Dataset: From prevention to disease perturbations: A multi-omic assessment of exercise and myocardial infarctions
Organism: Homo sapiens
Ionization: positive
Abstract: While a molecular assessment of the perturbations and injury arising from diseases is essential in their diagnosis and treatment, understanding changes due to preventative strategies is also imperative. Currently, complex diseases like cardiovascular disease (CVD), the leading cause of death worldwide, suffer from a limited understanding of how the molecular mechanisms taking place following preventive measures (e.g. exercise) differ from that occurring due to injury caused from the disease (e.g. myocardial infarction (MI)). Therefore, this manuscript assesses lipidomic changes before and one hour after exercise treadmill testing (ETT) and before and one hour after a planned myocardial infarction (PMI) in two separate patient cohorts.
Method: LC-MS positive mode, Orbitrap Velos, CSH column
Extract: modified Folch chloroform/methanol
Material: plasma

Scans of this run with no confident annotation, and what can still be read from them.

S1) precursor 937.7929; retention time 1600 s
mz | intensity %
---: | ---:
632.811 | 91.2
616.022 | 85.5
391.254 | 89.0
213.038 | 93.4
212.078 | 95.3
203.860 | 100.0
Best ion formula, uncertain: C59H105N2O6+. Another ion of the same compound would help confirm this.

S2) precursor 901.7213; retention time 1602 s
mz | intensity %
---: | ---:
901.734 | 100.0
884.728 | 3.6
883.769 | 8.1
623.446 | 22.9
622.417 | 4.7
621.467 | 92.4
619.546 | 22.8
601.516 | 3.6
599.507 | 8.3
Composition C57H98NaO6+; not identified further. This scan alone may not settle the call.

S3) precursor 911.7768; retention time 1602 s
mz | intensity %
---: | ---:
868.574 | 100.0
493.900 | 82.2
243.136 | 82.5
Best ion formula, uncertain: C57H103N2O6+. Another ion of the same compound would help confirm this.

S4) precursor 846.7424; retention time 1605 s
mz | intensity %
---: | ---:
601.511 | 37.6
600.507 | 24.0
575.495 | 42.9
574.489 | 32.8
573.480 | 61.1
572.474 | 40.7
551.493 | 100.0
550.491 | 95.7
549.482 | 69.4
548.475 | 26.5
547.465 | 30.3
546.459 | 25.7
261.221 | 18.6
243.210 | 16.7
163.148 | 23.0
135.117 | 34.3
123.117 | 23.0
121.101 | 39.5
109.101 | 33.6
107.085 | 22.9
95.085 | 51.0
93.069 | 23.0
Composition C53H98NO6+; not identified further. The selected precursor is its M+2 isotope peak.

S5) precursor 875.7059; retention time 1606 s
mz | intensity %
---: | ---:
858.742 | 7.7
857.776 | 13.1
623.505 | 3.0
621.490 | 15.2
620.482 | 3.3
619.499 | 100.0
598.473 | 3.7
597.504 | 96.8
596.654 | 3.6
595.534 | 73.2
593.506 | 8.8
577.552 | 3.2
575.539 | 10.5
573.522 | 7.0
Composition C55H96NaO6+; not identified further. This scan alone may not settle the call.

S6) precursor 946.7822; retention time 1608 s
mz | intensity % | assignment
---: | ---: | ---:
930.746 | 4.5 | 
929.750 | 78.7 | 
911.746 | 6.2 | C61H99O5+
673.502 | 12.9 | 
649.544 | 14.0 | C43H71NO3+•
648.581 | 5.8 | 
647.537 | 16.4 | C44H71O3+
627.487 | 9.3 | 
626.477 | 4.4 | C39H64NO5+
625.532 | 100.0 | C45H69O+
623.560 | 11.4 | C39H75O5+
602.488 | 3.7 | 
601.545 | 66.6 | C39H71NO3+•
600.821 | 5.5 | 
599.562 | 14.2 | C37H75O5+
339.328 | 8.1 | 
337.323 | 3.4 | 
313.278 | 5.0 | 
269.282 | 3.1 | 
Best ion formula, uncertain: C61H104NO6+. (p = 0.80)

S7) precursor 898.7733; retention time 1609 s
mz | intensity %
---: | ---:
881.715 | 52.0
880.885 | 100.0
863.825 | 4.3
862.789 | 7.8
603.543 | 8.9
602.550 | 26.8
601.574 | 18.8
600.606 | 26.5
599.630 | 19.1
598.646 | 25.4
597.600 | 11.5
Best ion formula, uncertain: C57H102NO6+. The selected precursor is its M+2 isotope peak.

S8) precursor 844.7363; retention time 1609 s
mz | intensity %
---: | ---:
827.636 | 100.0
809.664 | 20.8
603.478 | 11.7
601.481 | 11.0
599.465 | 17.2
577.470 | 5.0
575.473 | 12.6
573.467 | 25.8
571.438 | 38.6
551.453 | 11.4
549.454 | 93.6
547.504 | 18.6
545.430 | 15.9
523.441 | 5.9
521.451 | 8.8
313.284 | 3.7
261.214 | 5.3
Best ion formula, uncertain: C53H98NO6+. Much of the strong signal is not assigned to this ion.

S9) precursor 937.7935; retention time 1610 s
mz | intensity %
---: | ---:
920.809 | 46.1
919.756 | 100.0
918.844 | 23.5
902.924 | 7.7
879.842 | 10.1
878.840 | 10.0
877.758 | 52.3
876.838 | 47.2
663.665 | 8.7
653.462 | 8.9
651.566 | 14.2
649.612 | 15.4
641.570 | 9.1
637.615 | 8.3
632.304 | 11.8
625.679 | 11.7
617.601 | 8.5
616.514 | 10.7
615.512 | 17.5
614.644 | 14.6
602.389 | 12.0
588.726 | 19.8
Composition C59H105N2O6+; not identified further. Another ion of the same compound would help confirm this.

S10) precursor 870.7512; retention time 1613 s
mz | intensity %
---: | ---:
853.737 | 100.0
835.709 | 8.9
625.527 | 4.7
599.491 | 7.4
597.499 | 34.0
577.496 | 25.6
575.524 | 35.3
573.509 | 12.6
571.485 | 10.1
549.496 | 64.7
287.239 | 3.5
Best ion formula, uncertain: C55H100NO6+.

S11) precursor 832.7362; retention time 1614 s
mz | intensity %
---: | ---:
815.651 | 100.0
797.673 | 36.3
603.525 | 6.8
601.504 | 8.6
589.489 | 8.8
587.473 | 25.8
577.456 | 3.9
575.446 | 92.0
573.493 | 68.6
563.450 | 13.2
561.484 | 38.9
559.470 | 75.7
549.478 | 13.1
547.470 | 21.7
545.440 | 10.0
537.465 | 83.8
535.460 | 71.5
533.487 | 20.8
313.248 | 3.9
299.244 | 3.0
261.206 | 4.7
Best ion formula, uncertain: C52H98NO6+. Much of the strong signal is not assigned to this ion.

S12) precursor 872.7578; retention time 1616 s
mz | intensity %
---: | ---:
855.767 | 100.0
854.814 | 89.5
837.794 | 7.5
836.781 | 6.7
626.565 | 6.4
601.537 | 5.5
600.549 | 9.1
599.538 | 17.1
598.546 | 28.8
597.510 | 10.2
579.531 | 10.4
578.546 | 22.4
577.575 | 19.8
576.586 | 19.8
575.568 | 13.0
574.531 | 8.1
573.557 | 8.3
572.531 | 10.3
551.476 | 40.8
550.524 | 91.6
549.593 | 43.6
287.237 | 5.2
Best ion formula, uncertain: C55H100NO6+. The selected precursor is its M+2 isotope peak.

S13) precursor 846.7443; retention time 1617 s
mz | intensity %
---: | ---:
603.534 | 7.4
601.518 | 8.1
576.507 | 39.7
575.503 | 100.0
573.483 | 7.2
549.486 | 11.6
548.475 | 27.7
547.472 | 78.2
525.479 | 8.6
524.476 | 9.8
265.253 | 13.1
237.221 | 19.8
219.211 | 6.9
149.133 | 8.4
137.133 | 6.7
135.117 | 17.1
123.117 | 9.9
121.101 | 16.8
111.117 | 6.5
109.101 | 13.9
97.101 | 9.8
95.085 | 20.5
Best ion formula, uncertain: C53H98NO6+.

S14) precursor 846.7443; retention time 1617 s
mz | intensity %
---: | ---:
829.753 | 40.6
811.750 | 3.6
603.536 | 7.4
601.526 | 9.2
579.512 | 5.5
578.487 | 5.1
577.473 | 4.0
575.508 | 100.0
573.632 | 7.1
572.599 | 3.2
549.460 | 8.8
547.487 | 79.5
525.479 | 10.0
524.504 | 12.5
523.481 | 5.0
Best ion formula, uncertain: C53H98NO6+. The selected precursor is its M+2 isotope peak.

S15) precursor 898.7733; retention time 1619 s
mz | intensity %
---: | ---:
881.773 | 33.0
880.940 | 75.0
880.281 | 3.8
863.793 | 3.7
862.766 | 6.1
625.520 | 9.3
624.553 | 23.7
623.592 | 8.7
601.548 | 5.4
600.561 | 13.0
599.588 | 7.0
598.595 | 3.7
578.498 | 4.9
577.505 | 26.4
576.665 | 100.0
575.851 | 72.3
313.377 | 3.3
Best ion formula, uncertain: C57H102NO6+. The selected precursor is its M+2 isotope peak.

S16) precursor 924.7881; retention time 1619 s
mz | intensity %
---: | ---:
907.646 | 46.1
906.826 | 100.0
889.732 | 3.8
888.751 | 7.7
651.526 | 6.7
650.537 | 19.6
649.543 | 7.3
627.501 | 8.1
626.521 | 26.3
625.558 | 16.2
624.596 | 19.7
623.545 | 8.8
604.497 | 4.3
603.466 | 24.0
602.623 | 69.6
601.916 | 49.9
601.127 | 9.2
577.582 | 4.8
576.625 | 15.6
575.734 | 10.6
Best ion formula, uncertain: C59H104NO6+. The selected precursor is its M+2 isotope peak.

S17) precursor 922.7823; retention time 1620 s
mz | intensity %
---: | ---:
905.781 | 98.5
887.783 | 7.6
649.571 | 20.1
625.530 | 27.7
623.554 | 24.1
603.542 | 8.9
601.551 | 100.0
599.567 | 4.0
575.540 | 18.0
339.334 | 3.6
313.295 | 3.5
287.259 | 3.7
Best ion formula, uncertain: C59H104NO6+.

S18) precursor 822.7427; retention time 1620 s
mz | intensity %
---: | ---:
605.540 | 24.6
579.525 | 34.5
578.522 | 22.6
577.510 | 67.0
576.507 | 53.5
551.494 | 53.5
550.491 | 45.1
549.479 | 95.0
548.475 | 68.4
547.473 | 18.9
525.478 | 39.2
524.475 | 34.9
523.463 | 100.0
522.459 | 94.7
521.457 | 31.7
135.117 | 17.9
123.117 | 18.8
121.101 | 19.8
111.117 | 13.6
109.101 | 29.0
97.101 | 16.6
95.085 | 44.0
Composition C51H98NO6+; not identified further. The selected precursor is its M+2 isotope peak.

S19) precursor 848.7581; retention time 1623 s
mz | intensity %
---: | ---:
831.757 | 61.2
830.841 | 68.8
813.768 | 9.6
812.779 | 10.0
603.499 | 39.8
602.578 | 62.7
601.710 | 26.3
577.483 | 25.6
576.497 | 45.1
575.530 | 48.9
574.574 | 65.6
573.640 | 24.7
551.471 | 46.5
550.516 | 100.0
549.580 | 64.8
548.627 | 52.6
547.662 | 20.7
Best ion formula, uncertain: C53H100NO6+. The selected precursor is its M+2 isotope peak.

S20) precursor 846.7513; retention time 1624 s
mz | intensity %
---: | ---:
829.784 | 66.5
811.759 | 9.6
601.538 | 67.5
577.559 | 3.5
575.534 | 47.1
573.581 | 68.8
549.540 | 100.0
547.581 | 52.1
Best ion formula, uncertain: C53H100NO6+.

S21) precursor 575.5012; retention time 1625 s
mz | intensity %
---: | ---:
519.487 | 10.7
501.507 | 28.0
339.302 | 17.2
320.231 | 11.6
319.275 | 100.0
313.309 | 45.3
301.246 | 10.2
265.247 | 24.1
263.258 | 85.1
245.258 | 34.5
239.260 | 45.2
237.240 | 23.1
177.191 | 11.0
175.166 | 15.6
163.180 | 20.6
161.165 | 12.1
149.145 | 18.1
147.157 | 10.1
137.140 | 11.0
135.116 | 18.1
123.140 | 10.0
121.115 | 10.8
Best ion formula, uncertain: C37H67O4+. This scan alone may not settle the call. Much of the strong signal is not assigned to this ion.

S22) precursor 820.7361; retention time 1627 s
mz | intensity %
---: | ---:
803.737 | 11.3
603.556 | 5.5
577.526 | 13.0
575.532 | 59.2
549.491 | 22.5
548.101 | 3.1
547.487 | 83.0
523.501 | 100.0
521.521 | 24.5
Best ion formula, uncertain: C51H98NO6+. This scan alone may not settle the call.
